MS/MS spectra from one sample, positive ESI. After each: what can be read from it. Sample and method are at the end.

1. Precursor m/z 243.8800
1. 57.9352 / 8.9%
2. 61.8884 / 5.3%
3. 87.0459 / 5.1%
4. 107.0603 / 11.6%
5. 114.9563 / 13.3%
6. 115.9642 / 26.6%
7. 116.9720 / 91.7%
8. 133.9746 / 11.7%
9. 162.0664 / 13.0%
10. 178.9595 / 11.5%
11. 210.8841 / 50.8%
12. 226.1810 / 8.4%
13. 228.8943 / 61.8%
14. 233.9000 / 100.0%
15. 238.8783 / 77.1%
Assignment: Likely inorganic or metal-containing ion. Retention 6.3 min.

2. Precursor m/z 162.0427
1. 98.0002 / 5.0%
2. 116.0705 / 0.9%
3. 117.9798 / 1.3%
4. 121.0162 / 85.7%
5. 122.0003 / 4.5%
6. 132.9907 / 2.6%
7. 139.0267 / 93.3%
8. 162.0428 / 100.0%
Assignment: Reads as calcium adduct ion (CaC2H10N4O2+). Retention 6.3 min.

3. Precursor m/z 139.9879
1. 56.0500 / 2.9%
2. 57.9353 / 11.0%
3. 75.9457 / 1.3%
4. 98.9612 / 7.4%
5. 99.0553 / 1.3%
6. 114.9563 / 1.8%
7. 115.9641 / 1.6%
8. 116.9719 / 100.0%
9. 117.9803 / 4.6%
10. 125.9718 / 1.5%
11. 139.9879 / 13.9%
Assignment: Likely inorganic or metal-containing ion. Retention 6.3 min.

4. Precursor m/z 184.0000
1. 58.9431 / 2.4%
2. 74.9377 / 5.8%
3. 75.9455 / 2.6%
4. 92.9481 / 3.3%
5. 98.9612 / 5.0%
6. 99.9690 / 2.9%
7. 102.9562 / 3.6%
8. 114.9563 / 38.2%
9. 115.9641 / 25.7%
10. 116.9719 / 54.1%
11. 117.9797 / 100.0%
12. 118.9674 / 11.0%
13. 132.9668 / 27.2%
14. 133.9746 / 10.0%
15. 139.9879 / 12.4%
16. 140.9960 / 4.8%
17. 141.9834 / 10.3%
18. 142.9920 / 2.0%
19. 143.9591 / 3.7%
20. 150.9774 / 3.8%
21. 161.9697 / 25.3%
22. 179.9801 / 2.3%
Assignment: Likely inorganic or metal-containing ion. Retention 6.3 min.

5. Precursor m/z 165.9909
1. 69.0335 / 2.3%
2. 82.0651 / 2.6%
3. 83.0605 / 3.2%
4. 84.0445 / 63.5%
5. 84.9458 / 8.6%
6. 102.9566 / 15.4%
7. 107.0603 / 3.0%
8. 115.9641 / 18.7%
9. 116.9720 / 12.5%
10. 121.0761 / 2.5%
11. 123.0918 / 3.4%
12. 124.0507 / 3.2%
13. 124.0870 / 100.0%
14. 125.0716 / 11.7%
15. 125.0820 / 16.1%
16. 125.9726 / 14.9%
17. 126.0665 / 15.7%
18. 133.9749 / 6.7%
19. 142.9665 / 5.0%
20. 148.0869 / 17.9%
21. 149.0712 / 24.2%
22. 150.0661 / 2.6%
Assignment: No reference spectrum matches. No formula scored well. Retention 6.3 min.

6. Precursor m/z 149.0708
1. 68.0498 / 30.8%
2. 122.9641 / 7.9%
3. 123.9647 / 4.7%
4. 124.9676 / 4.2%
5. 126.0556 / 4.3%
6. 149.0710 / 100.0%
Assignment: Ion C8H9N2O+, likely [M+H]+ of C8H8N2O; structure open. Retention 6.4 min.
Possible structures for C8H8N2O [M+H]+ (probability): 1-pyrrol-1-ylprop-2-enyl cyanate, C=CC(OC#N)n1cccc1 (0.04); 4-oxo-4-(1H-pyrrol-3-yl)butanenitrile, N#CCCC(=O)c1cc[nH]c1 (0.04); 5-methoxybenzimidazole, COc1ccc2nc[nH]c2c1 (0.04); N-prop-2-ynyl-1H-pyrrole-2-carboxamide, C#CCNC(=O)c1ccc[nH]1 (0.03); not listed (0.85)
Annotated peaks: 149.0710 = C8H9N2O+ (precursor); 68.0498 = C4H6N+

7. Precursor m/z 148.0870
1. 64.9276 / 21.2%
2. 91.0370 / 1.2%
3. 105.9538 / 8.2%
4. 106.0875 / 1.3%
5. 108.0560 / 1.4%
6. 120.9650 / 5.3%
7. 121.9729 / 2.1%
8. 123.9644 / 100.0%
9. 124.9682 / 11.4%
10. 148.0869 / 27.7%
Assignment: Ion formula probably C8H10N3+. A better scan would help confirm this. Much of the strong signal is not assigned to this ion. Retention 6.4 min.

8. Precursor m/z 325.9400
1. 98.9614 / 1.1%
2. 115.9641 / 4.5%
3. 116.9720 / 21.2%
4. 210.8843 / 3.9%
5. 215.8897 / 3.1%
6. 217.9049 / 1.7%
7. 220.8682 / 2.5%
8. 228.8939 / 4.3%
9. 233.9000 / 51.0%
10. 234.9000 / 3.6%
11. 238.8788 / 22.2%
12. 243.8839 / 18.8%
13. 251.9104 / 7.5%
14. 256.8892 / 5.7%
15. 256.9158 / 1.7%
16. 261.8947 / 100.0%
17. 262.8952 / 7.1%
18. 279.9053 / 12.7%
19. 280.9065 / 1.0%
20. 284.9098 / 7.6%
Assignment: Likely inorganic or metal-containing ion. Retention 6.4 min.

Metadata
MS platform: Q Exactive
Preparation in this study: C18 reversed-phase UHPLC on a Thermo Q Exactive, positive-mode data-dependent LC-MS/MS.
Run type: standard
Method: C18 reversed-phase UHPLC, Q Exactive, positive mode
Material: standard mix
Data set: EMP 500 Metabolomics
Repository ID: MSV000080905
